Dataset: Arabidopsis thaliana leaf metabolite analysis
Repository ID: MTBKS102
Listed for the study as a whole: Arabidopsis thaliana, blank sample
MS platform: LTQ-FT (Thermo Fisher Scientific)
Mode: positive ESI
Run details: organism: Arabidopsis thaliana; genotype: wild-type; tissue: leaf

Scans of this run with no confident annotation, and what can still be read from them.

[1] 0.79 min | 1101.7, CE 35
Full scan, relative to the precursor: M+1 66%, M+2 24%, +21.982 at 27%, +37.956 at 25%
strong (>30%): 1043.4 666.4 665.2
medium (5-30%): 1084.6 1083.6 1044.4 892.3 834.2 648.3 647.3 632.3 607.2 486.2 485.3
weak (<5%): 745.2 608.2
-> [M+H]+ of C60H92N8O11; a weak lead is Aureobasidin A, CCC(C)C1NC(=O)C2CCCN2C(=O)C(Cc2ccccc2)N(C)C(=O)C(Cc2ccccc2)NC(=O)C(C(C)C)N(C)C(=O)C(C(C)CC)OC(=O)C(C(C)(C)O)N(C)C(=O)C(CC(C)C)NC(=O)C(C(C)C)N(C)C1=O or something close to it. A better scan would help confirm this. (p = 0.52).
Possible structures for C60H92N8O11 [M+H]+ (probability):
- Aureobasidin A, CCC(C)C1NC(=O)C2CCCN2C(=O)C(Cc2ccccc2)N(C)C(=O)C(Cc2ccccc2)NC(=O)C(C(C)C)N(C)C(=O)C(C(C)CC)OC(=O)C(C(C)(C)O)N(C)C(=O)C(CC(C)C)NC(=O)C(C(C)C)N(C)C1=O 0.52
- CCC(C)C1OC(=O)C(C(C)(C)O)N(C)C(=O)C(CC(C)C)NC(=O)C(C(C)C)N(C)C(=O)C(CC(C)C)NC(=O)C2CCCN2C(=O)C(Cc2ccccc2)N(C)C(=O)C(Cc2ccccc2)NC(=O)C(C(C)C)N(C)C1=O 0.04
- something else 0.44

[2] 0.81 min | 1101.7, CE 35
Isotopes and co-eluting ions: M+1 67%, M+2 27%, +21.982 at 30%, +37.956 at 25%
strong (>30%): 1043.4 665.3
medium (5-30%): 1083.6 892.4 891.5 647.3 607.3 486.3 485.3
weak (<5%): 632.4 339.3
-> [M+H]+ of C60H92N8O11; a weak lead is Aureobasidin A, CCC(C)C1NC(=O)C2CCCN2C(=O)C(Cc2ccccc2)N(C)C(=O)C(Cc2ccccc2)NC(=O)C(C(C)C)N(C)C(=O)C(C(C)CC)OC(=O)C(C(C)(C)O)N(C)C(=O)C(CC(C)C)NC(=O)C(C(C)C)N(C)C1=O or something close to it. A better scan would help confirm this. (p = 0.52).
Possible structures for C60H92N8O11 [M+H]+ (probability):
- Aureobasidin A, CCC(C)C1NC(=O)C2CCCN2C(=O)C(Cc2ccccc2)N(C)C(=O)C(Cc2ccccc2)NC(=O)C(C(C)C)N(C)C(=O)C(C(C)CC)OC(=O)C(C(C)(C)O)N(C)C(=O)C(CC(C)C)NC(=O)C(C(C)C)N(C)C1=O 0.52
- CCC(C)C1OC(=O)C(C(C)(C)O)N(C)C(=O)C(CC(C)C)NC(=O)C(C(C)C)N(C)C(=O)C(CC(C)C)NC(=O)C2CCCN2C(=O)C(Cc2ccccc2)N(C)C(=O)C(Cc2ccccc2)NC(=O)C(C(C)C)N(C)C1=O 0.04
- something else 0.44

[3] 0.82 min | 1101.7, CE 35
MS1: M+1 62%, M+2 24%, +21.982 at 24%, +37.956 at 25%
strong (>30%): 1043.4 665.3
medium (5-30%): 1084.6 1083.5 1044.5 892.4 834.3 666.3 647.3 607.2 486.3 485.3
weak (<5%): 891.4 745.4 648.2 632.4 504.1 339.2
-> [M+H]+ of C60H92N8O11; a weak lead is Aureobasidin A, CCC(C)C1NC(=O)C2CCCN2C(=O)C(Cc2ccccc2)N(C)C(=O)C(Cc2ccccc2)NC(=O)C(C(C)C)N(C)C(=O)C(C(C)CC)OC(=O)C(C(C)(C)O)N(C)C(=O)C(CC(C)C)NC(=O)C(C(C)C)N(C)C1=O or something close to it. A better scan would help confirm this. (p = 0.52).
Possible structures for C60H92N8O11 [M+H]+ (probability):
- Aureobasidin A, CCC(C)C1NC(=O)C2CCCN2C(=O)C(Cc2ccccc2)N(C)C(=O)C(Cc2ccccc2)NC(=O)C(C(C)C)N(C)C(=O)C(C(C)CC)OC(=O)C(C(C)(C)O)N(C)C(=O)C(CC(C)C)NC(=O)C(C(C)C)N(C)C1=O 0.52
- CCC(C)C1OC(=O)C(C(C)(C)O)N(C)C(=O)C(CC(C)C)NC(=O)C(C(C)C)N(C)C(=O)C(CC(C)C)NC(=O)C2CCCN2C(=O)C(Cc2ccccc2)N(C)C(=O)C(Cc2ccccc2)NC(=O)C(C(C)C)N(C)C1=O 0.04
- something else 0.44

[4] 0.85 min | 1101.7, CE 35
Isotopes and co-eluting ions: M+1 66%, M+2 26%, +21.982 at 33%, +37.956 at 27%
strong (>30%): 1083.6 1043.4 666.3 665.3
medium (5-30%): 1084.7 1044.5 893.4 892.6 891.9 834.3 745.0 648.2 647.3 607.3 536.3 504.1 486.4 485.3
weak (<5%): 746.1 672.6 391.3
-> [M+H]+ of C60H92N8O11; a weak lead is Aureobasidin A, CCC(C)C1NC(=O)C2CCCN2C(=O)C(Cc2ccccc2)N(C)C(=O)C(Cc2ccccc2)NC(=O)C(C(C)C)N(C)C(=O)C(C(C)CC)OC(=O)C(C(C)(C)O)N(C)C(=O)C(CC(C)C)NC(=O)C(C(C)C)N(C)C1=O or something close to it. A better scan would help confirm this. (p = 0.52).
Possible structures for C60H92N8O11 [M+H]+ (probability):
- Aureobasidin A, CCC(C)C1NC(=O)C2CCCN2C(=O)C(Cc2ccccc2)N(C)C(=O)C(Cc2ccccc2)NC(=O)C(C(C)C)N(C)C(=O)C(C(C)CC)OC(=O)C(C(C)(C)O)N(C)C(=O)C(CC(C)C)NC(=O)C(C(C)C)N(C)C1=O 0.52
- CCC(C)C1OC(=O)C(C(C)(C)O)N(C)C(=O)C(CC(C)C)NC(=O)C(C(C)C)N(C)C(=O)C(CC(C)C)NC(=O)C2CCCN2C(=O)C(Cc2ccccc2)N(C)C(=O)C(Cc2ccccc2)NC(=O)C(C(C)C)N(C)C1=O 0.04
- something else 0.44

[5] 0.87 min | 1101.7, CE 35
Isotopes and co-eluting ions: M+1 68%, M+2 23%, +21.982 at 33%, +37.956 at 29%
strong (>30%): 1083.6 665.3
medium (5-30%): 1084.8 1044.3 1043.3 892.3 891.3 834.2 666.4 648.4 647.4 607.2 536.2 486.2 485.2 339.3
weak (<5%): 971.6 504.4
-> [M+H]+ of C60H92N8O11; a weak lead is Aureobasidin A, CCC(C)C1NC(=O)C2CCCN2C(=O)C(Cc2ccccc2)N(C)C(=O)C(Cc2ccccc2)NC(=O)C(C(C)C)N(C)C(=O)C(C(C)CC)OC(=O)C(C(C)(C)O)N(C)C(=O)C(CC(C)C)NC(=O)C(C(C)C)N(C)C1=O or something close to it. A better scan would help confirm this. (p = 0.52).
Possible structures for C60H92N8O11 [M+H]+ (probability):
- Aureobasidin A, CCC(C)C1NC(=O)C2CCCN2C(=O)C(Cc2ccccc2)N(C)C(=O)C(Cc2ccccc2)NC(=O)C(C(C)C)N(C)C(=O)C(C(C)CC)OC(=O)C(C(C)(C)O)N(C)C(=O)C(CC(C)C)NC(=O)C(C(C)C)N(C)C1=O 0.52
- CCC(C)C1OC(=O)C(C(C)(C)O)N(C)C(=O)C(CC(C)C)NC(=O)C(C(C)C)N(C)C(=O)C(CC(C)C)NC(=O)C2CCCN2C(=O)C(Cc2ccccc2)N(C)C(=O)C(Cc2ccccc2)NC(=O)C(C(C)C)N(C)C1=O 0.04
- something else 0.44

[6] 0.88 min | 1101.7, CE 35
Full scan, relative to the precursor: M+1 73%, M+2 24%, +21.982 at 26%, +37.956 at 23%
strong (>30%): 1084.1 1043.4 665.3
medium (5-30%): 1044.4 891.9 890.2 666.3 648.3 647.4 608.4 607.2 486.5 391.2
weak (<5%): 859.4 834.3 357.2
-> [M+H]+ of C60H92N8O11; a weak lead is Aureobasidin A, CCC(C)C1NC(=O)C2CCCN2C(=O)C(Cc2ccccc2)N(C)C(=O)C(Cc2ccccc2)NC(=O)C(C(C)C)N(C)C(=O)C(C(C)CC)OC(=O)C(C(C)(C)O)N(C)C(=O)C(CC(C)C)NC(=O)C(C(C)C)N(C)C1=O or something close to it. A better scan would help confirm this. (p = 0.52).
Possible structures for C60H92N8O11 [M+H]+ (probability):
- Aureobasidin A, CCC(C)C1NC(=O)C2CCCN2C(=O)C(Cc2ccccc2)N(C)C(=O)C(Cc2ccccc2)NC(=O)C(C(C)C)N(C)C(=O)C(C(C)CC)OC(=O)C(C(C)(C)O)N(C)C(=O)C(CC(C)C)NC(=O)C(C(C)C)N(C)C1=O 0.52
- CCC(C)C1OC(=O)C(C(C)(C)O)N(C)C(=O)C(CC(C)C)NC(=O)C(C(C)C)N(C)C(=O)C(CC(C)C)NC(=O)C2CCCN2C(=O)C(Cc2ccccc2)N(C)C(=O)C(Cc2ccccc2)NC(=O)C(C(C)C)N(C)C1=O 0.03
- something else 0.45

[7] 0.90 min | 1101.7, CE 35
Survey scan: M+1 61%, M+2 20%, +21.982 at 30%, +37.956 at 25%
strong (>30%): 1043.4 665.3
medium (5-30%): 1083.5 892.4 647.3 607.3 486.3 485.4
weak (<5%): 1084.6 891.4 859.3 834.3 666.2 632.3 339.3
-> [M+H]+ of C60H92N8O11; a weak lead is Aureobasidin A, CCC(C)C1NC(=O)C2CCCN2C(=O)C(Cc2ccccc2)N(C)C(=O)C(Cc2ccccc2)NC(=O)C(C(C)C)N(C)C(=O)C(C(C)CC)OC(=O)C(C(C)(C)O)N(C)C(=O)C(CC(C)C)NC(=O)C(C(C)C)N(C)C1=O or something close to it. A better scan would help confirm this. (p = 0.52).
Possible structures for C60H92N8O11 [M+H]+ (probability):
- Aureobasidin A, CCC(C)C1NC(=O)C2CCCN2C(=O)C(Cc2ccccc2)N(C)C(=O)C(Cc2ccccc2)NC(=O)C(C(C)C)N(C)C(=O)C(C(C)CC)OC(=O)C(C(C)(C)O)N(C)C(=O)C(CC(C)C)NC(=O)C(C(C)C)N(C)C1=O 0.52
- CCC(C)C1OC(=O)C(C(C)(C)O)N(C)C(=O)C(CC(C)C)NC(=O)C(C(C)C)N(C)C(=O)C(CC(C)C)NC(=O)C2CCCN2C(=O)C(Cc2ccccc2)N(C)C(=O)C(Cc2ccccc2)NC(=O)C(C(C)C)N(C)C1=O 0.04
- something else 0.44

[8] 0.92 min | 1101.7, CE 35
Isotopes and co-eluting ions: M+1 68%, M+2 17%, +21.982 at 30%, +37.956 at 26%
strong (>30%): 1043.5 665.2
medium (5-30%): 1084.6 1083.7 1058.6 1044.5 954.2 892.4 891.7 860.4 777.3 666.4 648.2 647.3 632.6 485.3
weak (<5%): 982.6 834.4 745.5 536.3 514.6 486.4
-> [M+H]+ of C60H92N8O11; a weak lead is Aureobasidin A, CCC(C)C1NC(=O)C2CCCN2C(=O)C(Cc2ccccc2)N(C)C(=O)C(Cc2ccccc2)NC(=O)C(C(C)C)N(C)C(=O)C(C(C)CC)OC(=O)C(C(C)(C)O)N(C)C(=O)C(CC(C)C)NC(=O)C(C(C)C)N(C)C1=O or something close to it. (p = 0.56).
Possible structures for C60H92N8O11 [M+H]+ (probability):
- Aureobasidin A, CCC(C)C1NC(=O)C2CCCN2C(=O)C(Cc2ccccc2)N(C)C(=O)C(Cc2ccccc2)NC(=O)C(C(C)C)N(C)C(=O)C(C(C)CC)OC(=O)C(C(C)(C)O)N(C)C(=O)C(CC(C)C)NC(=O)C(C(C)C)N(C)C1=O 0.56
- something else 0.44
